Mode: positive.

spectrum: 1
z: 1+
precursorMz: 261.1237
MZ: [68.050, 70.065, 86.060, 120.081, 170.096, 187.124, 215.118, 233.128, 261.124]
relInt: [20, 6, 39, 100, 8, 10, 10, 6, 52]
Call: Likely cyclo(-L-Phe-D-6-Hyp), O=C1C(Cc2ccccc2)N=C(O)C2(O)CCCN12 or a close isomer (C14H16N2O3, [M+H]+). Likely class: Carboxylic acids and derivatives. Retention 5.0 min.
Candidates for C14H16N2O3 [M+H]+, with the chance of each: 30% cyclo(Phe-4-Hyp), O=C1C(Cc2ccccc2)N=C(O)C2CC(O)CN12 | 22% cyclo(-L-Phe-D-6-Hyp), O=C1C(Cc2ccccc2)N=C(O)C2(O)CCCN12 | 8% O=C1NC(Cc2ccccc2)C(=O)N2CCC(O)C12 | 6% 3S-hydroxylcyclo(S-Pro-S-Phe), O=C1NC(Cc2ccccc2)C(=O)N2C(O)CCC12 | 34% none of these

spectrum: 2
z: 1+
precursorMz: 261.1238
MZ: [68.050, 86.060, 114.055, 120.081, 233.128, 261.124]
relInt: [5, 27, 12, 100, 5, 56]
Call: [M+H]+ of C14H16N2O3, probably cyclo(Phe-4-Hyp), O=C1C(Cc2ccccc2)N=C(O)C2CC(O)CN12. Likely class: Carboxylic acids and derivatives. Retention 5.1 min.
Candidates for C14H16N2O3 [M+H]+, with the chance of each: 73% cyclo(Phe-4-Hyp), O=C1C(Cc2ccccc2)N=C(O)C2CC(O)CN12 | 10% cyclo(-L-Phe-D-6-Hyp), O=C1C(Cc2ccccc2)N=C(O)C2(O)CCCN12 | 17% none of these

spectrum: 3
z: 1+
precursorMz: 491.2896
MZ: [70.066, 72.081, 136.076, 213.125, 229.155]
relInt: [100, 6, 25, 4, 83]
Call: Fragments with one fitting formula: 136.076 C8H10NO+, 72.081 C4H10N+, 70.066 C4H8N+. Tentative formulas, best first: C23H44N2O7P+ (score 0.11, explains 84%). Retention 5.2 min.

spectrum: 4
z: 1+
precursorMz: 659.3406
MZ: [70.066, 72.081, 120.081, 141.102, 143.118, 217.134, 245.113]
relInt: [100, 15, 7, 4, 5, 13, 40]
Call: Likely CC(NC(=O)C(N)C(C)C)C(=O)N1CCCC1C(=O)NC(Cc1ccccc1)C(=O)N1CCCC1C(=O)NC(CCC(=O)O)C(=O)O or a close isomer (C32H46N6O9, [M+H]+). Likely class: Carboxylic acids and derivatives. Retention 5.2 min.
Candidates for C32H46N6O9 [M+H]+, with the chance of each: 73% CC(NC(=O)C(N)C(C)C)C(=O)N1CCCC1C(=O)NC(Cc1ccccc1)C(=O)N1CCCC1C(=O)NC(CCC(=O)O)C(=O)O | 27% none of these

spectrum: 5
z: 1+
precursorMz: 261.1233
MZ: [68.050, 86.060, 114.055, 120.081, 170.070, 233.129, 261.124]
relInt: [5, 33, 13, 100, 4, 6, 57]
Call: [M+H]+ of C14H16N2O3, probably cyclo(Phe-4-Hyp), O=C1C(Cc2ccccc2)N=C(O)C2CC(O)CN12. Likely class: Carboxylic acids and derivatives. Retention 5.3 min.
Candidates for C14H16N2O3 [M+H]+, with the chance of each: 73% cyclo(Phe-4-Hyp), O=C1C(Cc2ccccc2)N=C(O)C2CC(O)CN12 | 10% cyclo(-L-Phe-D-6-Hyp), O=C1C(Cc2ccccc2)N=C(O)C2(O)CCCN12 | 17% none of these

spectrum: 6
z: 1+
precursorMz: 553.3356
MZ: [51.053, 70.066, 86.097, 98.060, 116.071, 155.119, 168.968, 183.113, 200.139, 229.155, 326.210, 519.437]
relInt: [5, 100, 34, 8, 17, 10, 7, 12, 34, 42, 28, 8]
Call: [M+H]+ of C26H44N6O7; a weak lead is CCC(C)C(NC(=O)C(N)CC(N)=O)C(=O)N1CCCC1C(=O)N1CCCC1C(=O)NC(CC(C)C)C(=O)O or something close to it. Likely class: Polypeptides. A better scan would help confirm this. Retention 5.3 min.
Candidates for C26H44N6O7 [M+H]+, with the chance of each: 30% CCC(C)C(NC(=O)C(N)CC(N)=O)C(=O)N1CCCC1C(=O)N1CCCC1C(=O)NC(CC(C)C)C(=O)O | 9% CCC(C)C(NC(=O)C1CCCN1C(=O)C1CCCN1C(=O)C(NC(=O)C(N)CC(N)=O)C(C)CC)C(=O)O (in silico) | 61% none of these

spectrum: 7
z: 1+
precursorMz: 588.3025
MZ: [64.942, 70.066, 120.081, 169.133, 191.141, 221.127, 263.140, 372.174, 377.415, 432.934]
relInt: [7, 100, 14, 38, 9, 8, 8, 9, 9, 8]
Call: [M+H]+ of C29H41N5O8; a weak lead is CC(C)C(NC(=O)C1CCCN1)C(=O)NC(CCC(=O)O)C(=O)N1CCCC1C(=O)NC(Cc1ccccc1)C(=O)O or something close to it. Retention 5.3 min.
Candidates for C29H41N5O8 [M+H]+, with the chance of each: 39% CC(C)C(NC(=O)C1CCCN1)C(=O)NC(CCC(=O)O)C(=O)N1CCCC1C(=O)NC(Cc1ccccc1)C(=O)O | 6% CC(C)C(N)C(=O)N1CCCC1C(=O)NC(CCC(=O)O)C(=O)N1CCCC1C(=O)NC(Cc1ccccc1)C(=O)O (in silico) | 55% none of these

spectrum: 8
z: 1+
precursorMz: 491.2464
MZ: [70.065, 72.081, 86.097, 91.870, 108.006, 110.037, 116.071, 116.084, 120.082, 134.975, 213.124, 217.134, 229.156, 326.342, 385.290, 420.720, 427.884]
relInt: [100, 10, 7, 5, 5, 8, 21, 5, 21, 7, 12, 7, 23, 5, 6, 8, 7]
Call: Fragments with one fitting formula: 116.071 C5H10NO2+, 72.081 C4H10N+, 70.065 C4H8N+. Retention 5.4 min.

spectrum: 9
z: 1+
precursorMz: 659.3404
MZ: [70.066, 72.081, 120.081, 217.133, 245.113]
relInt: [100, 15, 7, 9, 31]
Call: Likely CC(NC(=O)C(N)C(C)C)C(=O)N1CCCC1C(=O)NC(Cc1ccccc1)C(=O)N1CCCC1C(=O)NC(CCC(=O)O)C(=O)O or a close isomer (C32H46N6O9, [M+H]+). Likely class: Carboxylic acids and derivatives. Retention 5.4 min.
Candidates for C32H46N6O9 [M+H]+, with the chance of each: 72% CC(NC(=O)C(N)C(C)C)C(=O)N1CCCC1C(=O)NC(Cc1ccccc1)C(=O)N1CCCC1C(=O)NC(CCC(=O)O)C(=O)O | 28% none of these

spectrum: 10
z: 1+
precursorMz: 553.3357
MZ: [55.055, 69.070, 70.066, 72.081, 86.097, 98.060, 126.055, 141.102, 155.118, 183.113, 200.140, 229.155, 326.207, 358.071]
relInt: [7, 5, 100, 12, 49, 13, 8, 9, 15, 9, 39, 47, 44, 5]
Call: [M+H]+ of C26H44N6O7; a weak lead is CCC(C)C(NC(=O)C(N)CC(N)=O)C(=O)N1CCCC1C(=O)N1CCCC1C(=O)NC(CC(C)C)C(=O)O or something close to it. Likely class: Polypeptides. A better scan would help confirm this. Retention 5.4 min.
Candidates for C26H44N6O7 [M+H]+, with the chance of each: 28% CCC(C)C(NC(=O)C(N)CC(N)=O)C(=O)N1CCCC1C(=O)N1CCCC1C(=O)NC(CC(C)C)C(=O)O | 8% CCC(C)C(NC(=O)C1CCCN1C(=O)C1CCCN1C(=O)C(NC(=O)C(N)CC(N)=O)C(C)CC)C(=O)O (in silico) | 64% none of these

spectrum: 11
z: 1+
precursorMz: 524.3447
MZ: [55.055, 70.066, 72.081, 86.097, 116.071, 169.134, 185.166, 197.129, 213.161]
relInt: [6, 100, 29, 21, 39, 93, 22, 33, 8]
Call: [M+H]+ of C26H45N5O6; a weak lead is CC(C)CC(NC(=O)C(N)C(C)C)C(=O)N1CCCC1C(=O)NC(C(=O)N1CCCC1C(=O)O)C(C)C or something close to it. Likely class: Polypeptides. Retention 5.4 min.
Candidates for C26H45N5O6 [M+H]+, with the chance of each: 60% CC(C)CC(NC(=O)C(N)C(C)C)C(=O)N1CCCC1C(=O)NC(C(=O)N1CCCC1C(=O)O)C(C)C | 3% CCC(C)C(NC(=O)C(N)C(C)C)C(=O)N1CCCC1C(=O)NC(C(=O)N1CCCC1C(=O)O)C(C)C (in silico) | 37% none of these

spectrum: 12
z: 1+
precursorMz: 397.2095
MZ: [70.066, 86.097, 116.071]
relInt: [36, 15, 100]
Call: Ion C18H29N4O6+, likely [M+H]+ of C18H28N4O6; structure open. Likely class: Polypeptides. Retention 5.5 min.
Candidates for C18H28N4O6 [M+H]+, with the chance of each: 14% CC(C)CC(NC(=O)CNC(=O)C1CCC(=O)N1)C(=O)N1CCCC1C(=O)O (in silico) | 6% CCC(C)C(NC(=O)CNC(=O)C1CCC(=O)N1)C(=O)N1CCCC1C(=O)O (in silico) | 80% none of these

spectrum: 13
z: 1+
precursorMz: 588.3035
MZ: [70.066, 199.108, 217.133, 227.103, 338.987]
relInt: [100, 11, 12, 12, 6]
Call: Ion C29H42N5O8+, likely [M+H]+ of C29H41N5O8; structure open. Likely class: Polypeptides. A better scan would help confirm this. Retention 5.6 min.
Candidates for C29H41N5O8 [M+H]+, with the chance of each: 14% CC(C)C(NC(=O)C(CCC(=O)O)NC(=O)C1CCCN1C(=O)C(Cc1ccccc1)NC(=O)C1CCCN1)C(=O)O (in silico) | 4% CC(C)C(NC(=O)C(CCC(=O)O)NC(=O)C1CCCN1C(=O)C1CCCN1C(=O)C(N)Cc1ccccc1)C(=O)O (in silico) | 82% none of these

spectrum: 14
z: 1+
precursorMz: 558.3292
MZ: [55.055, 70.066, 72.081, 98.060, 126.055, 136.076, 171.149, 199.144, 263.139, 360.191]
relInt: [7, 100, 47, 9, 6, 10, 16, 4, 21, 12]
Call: Likely CC(C)C(N)C(=O)NC(C(=O)N1CCCC1C(=O)N1CCCC1C(=O)NC(Cc1ccccc1)C(=O)O)C(C)C or a close isomer (C29H43N5O6, [M+H]+). Likely class: Polypeptides. Retention 5.7 min.
Candidates for C29H43N5O6 [M+H]+, with the chance of each: 76% CC(C)C(N)C(=O)NC(C(=O)N1CCCC1C(=O)N1CCCC1C(=O)NC(Cc1ccccc1)C(=O)O)C(C)C | 24% none of these

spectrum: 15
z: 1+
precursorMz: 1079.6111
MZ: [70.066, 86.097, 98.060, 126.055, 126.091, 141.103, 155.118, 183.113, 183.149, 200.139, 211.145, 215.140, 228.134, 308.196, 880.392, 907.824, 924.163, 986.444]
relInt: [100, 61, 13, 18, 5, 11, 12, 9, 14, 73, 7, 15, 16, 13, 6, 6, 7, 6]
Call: [M+H]+ of C49H82N12O15; a weak lead is CCC(C)C(NC(=O)C(N)CC(N)=O)C(=O)N1CCCC1C(=O)N1CCCC1C(=O)NC(CC(C)C)C(=O)NC(C(=O)NC(CCC(N)=O)C(=O)NC(C(=O)N1CCCC1C(=O)NC(C(=O)O)C(C)C)C(C)O)C(C)O or something close to it. Retention 5.8 min.
Candidates for C49H82N12O15 [M+H]+, with the chance of each: 25% CCC(C)C(NC(=O)C(N)CC(N)=O)C(=O)N1CCCC1C(=O)N1CCCC1C(=O)NC(CC(C)C)C(=O)NC(C(=O)NC(CCC(N)=O)C(=O)NC(C(=O)N1CCCC1C(=O)NC(C(=O)O)C(C)C)C(C)O)C(C)O | 75% none of these

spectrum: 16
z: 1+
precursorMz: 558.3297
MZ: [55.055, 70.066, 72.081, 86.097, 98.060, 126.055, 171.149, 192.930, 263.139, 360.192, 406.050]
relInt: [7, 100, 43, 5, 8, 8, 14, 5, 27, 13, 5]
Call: Likely CC(C)C(N)C(=O)NC(C(=O)N1CCCC1C(=O)N1CCCC1C(=O)NC(Cc1ccccc1)C(=O)O)C(C)C or a close isomer (C29H43N5O6, [M+H]+). Likely class: Polypeptides. Retention 5.9 min.
Candidates for C29H43N5O6 [M+H]+, with the chance of each: 78% CC(C)C(N)C(=O)NC(C(=O)N1CCCC1C(=O)N1CCCC1C(=O)NC(Cc1ccccc1)C(=O)O)C(C)C | 22% none of these

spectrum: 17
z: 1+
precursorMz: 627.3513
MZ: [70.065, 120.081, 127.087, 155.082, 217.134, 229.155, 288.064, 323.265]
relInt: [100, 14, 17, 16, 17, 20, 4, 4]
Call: [M+H]+ of C32H46N6O7; a weak lead is Isoleucine, L-prolyl-phenylalanyl-prolylglycyl-prolyl-, CCC(C)C(NC(=O)C1CCCN1C(=O)CNC(=O)C1CCCN1C(=O)C(Cc1ccccc1)NC(=O)C1CCCN1)C(=O)O or something close to it. Likely class: Polypeptides. A better scan would help confirm this. Retention 5.9 min.
Candidates for C32H46N6O7 [M+H]+, with the chance of each: 68% Isoleucine, L-prolyl-phenylalanyl-prolylglycyl-prolyl-, CCC(C)C(NC(=O)C1CCCN1C(=O)CNC(=O)C1CCCN1C(=O)C(Cc1ccccc1)NC(=O)C1CCCN1)C(=O)O | 32% none of these

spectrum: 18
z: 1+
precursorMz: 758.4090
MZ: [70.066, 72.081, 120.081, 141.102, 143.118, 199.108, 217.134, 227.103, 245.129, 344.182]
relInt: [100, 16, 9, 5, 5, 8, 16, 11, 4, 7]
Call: Ion formula probably C37H56N7O10+. Likely class: Carboxylic acids and derivatives. Retention 6.1 min.

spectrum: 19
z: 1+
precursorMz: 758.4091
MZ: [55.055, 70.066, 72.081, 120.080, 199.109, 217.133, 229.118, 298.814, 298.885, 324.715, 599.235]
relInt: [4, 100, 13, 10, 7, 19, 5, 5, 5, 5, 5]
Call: Ion C37H56N7O10+, likely [M+H]+ of C37H55N7O10; structure open. Likely class: Carboxylic acids and derivatives. Retention 6.2 min.
Candidates for C37H55N7O10 [M+H]+, with the chance of each: 17% CC(NC(=O)C(N)C(C)C)C(=O)N1CCCC1C(=O)NC(Cc1ccccc1)C(=O)N1CCCC1C(=O)NC(CCC(=O)O)C(=O)NC(C(=O)O)C(C)C (in silico) | 83% none of these

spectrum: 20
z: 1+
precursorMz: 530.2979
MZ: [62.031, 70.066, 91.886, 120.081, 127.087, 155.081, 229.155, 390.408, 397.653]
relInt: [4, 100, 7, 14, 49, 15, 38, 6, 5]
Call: [M+H]+ of C27H39N5O6; a weak lead is CCC(C)C(NC(=O)C1CCCN1C(=O)C(Cc1ccccc1)NC(=O)C1CCCN1C(=O)CN)C(=O)O or something close to it. Likely class: Polypeptides. Retention 6.2 min.
Candidates for C27H39N5O6 [M+H]+, with the chance of each: 26% CC(C)CC(NC(=O)C1CCCN1C(=O)C(Cc1ccccc1)NC(=O)C1CCCN1C(=O)CN)C(=O)O | 21% CCC(C)C(NC(=O)C1CCCN1C(=O)C(Cc1ccccc1)NC(=O)C1CCCN1C(=O)CN)C(=O)O | 53% none of these

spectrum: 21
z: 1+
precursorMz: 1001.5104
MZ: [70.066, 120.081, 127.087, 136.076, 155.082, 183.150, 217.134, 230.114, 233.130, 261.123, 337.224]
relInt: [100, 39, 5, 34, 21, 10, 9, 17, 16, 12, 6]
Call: [M+H]+ of C50H68N10O12; a weak lead is CCC(C)C(NC(=O)C1CCCN1C(=O)CNC(=O)C1CCCN1C(=O)C(Cc1ccccc1)NC(=O)C1CCCN1C(=O)C(N)Cc1ccc(O)cc1)C(=O)N1CCCC1C(=O)NC(CC(N)=O)C(=O)O or something close to it. Retention 6.3 min.
Candidates for C50H68N10O12 [M+H]+, with the chance of each: 41% CCC(C)C(NC(=O)C1CCCN1C(=O)CNC(=O)C1CCCN1C(=O)C(Cc1ccccc1)NC(=O)C1CCCN1C(=O)C(N)Cc1ccc(O)cc1)C(=O)N1CCCC1C(=O)NC(CC(N)=O)C(=O)O | 59% none of these

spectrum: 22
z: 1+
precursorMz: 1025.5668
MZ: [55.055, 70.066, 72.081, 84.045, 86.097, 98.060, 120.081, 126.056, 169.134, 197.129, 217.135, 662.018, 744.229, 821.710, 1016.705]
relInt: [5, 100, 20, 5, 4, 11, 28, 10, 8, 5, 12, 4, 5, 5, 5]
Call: Ion C50H77N10O13+, likely [M+H]+ of C50H76N10O13; structure open. Retention 6.6 min.

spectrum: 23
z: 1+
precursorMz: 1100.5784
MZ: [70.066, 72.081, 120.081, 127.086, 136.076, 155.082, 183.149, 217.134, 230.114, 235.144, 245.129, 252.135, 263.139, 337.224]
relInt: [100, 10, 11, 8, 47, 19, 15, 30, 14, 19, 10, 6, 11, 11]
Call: [M+H]+ of C55H77N11O13; a weak lead is CCC(C)C(NC(=O)C1CCCN1C(=O)CNC(=O)C1CCCN1C(=O)C(Cc1ccccc1)NC(=O)C1CCCN1C(=O)C(Cc1ccc(O)cc1)NC(=O)C(N)C(C)C)C(=O)N1CCCC1C(=O)NC(CC(N)=O)C(=O)O or something close to it. Likely class: Carboxylic acids and derivatives. Retention 6.6 min.
Candidates for C55H77N11O13 [M+H]+, with the chance of each: 55% CCC(C)C(NC(=O)C1CCCN1C(=O)CNC(=O)C1CCCN1C(=O)C(Cc1ccccc1)NC(=O)C1CCCN1C(=O)C(Cc1ccc(O)cc1)NC(=O)C(N)C(C)C)C(=O)N1CCCC1C(=O)NC(CC(N)=O)C(=O)O | 45% none of these

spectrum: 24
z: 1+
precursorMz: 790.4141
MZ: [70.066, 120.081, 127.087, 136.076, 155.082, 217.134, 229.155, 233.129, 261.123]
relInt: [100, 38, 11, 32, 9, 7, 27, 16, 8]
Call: [M+H]+ of C41H55N7O9; a weak lead is CCC(C)C(NC(=O)C1CCCN1C(=O)CNC(=O)C1CCCN1C(=O)C(Cc1ccccc1)NC(=O)C1CCCN1C(=O)C(N)Cc1ccc(O)cc1)C(=O)O or something close to it. Retention 6.6 min.
Candidates for C41H55N7O9 [M+H]+, with the chance of each: 70% CCC(C)C(NC(=O)C1CCCN1C(=O)CNC(=O)C1CCCN1C(=O)C(Cc1ccccc1)NC(=O)C1CCCN1C(=O)C(N)Cc1ccc(O)cc1)C(=O)O | 3% CC(C)CC(NC(=O)C1CCCN1C(=O)CNC(=O)C1CCCN1C(=O)C(Cc1ccccc1)NC(=O)C1CCCN1C(=O)C(N)Cc1ccc(O)cc1)C(=O)O (in silico) | 27% none of these

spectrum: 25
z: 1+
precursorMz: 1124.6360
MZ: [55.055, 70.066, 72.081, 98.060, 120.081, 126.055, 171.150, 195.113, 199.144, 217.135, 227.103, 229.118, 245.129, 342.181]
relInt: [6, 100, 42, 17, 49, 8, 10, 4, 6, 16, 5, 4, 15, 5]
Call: Fragments with one fitting formula: 120.081 C8H10N+, 72.081 C4H10N+, 70.066 C4H8N+. Retention 6.8 min.

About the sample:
Acquired on: Q Exactive
Study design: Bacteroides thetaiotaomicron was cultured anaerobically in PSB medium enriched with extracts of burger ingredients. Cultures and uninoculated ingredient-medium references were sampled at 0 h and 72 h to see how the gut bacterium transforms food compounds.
Treatment: no food extract (control)
Run type: medium control
Extract: C18 SPE, methanol-water (1:1)
Method: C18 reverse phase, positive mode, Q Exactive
Medium: PSB
Time: 72 h
Data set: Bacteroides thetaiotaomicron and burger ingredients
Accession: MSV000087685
